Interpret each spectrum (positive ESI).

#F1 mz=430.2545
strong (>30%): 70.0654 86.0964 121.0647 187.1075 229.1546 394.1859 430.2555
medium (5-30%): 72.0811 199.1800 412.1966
Tentative composition C20H36N3O7+. Retention time: 1.0 min.
Peak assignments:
70.0654 C4H8N+
72.0811 C4H10N+
86.0964 C5H12N+
121.0647 C8H9O+
187.1075 C8H15N2O3+
199.1800 C11H23N2O+
229.1546 C11H21N2O3+
430.2555 precursor

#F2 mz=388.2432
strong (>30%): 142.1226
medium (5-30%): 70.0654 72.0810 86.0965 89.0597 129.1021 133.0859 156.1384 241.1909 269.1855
Fragments with one fitting formula: 156.1384 C9H18NO+, 142.1226 C8H16NO+, 129.1021 C6H13N2O+, 89.0597 C4H9O2+, 86.0965 C5H12N+, 72.0810 C4H10N+, 70.0654 C4H8N+. Possible markers: 89.0597 (polyethylene glycol unit). Formula candidates: C18H34N3O6+ 0.38. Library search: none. Retention time: 1.0 min.

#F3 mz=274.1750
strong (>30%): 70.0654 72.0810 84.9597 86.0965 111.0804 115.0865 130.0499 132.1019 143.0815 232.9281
Fragments with one fitting formula: 143.0815 C6H11N2O2+, 132.1019 C6H14NO2+, 130.0499 C5H8NO3+, 115.0865 C5H11N2O+, 111.0804 C7H11O+, 86.0965 C5H12N+, 72.0810 C4H10N+, 70.0654 C4H8N+. Possible markers: 86.0965 (leucine or isoleucine immonium), 70.0654 (proline immonium). Formula candidates: C12H24N3O4+ 0.44. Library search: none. Retention time: 1.0 min.

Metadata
Species: Homo sapiens
Instrument: Q Exactive
Study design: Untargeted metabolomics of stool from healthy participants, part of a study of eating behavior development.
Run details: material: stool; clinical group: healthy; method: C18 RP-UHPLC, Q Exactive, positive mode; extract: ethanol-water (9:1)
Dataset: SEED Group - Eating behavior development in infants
Tags: Metabolomics
